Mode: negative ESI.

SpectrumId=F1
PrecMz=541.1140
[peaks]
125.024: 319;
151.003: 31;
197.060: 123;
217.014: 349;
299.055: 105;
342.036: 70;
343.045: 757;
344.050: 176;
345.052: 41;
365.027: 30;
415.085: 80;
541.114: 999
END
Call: [M-H]- of C30H22O10, probably O=C(c1c(O)cc(O)cc1O)C(c1coc2cc(O)cc(O)c2c1=O)C(c1ccc(O)cc1)c1ccc(O)cc1.
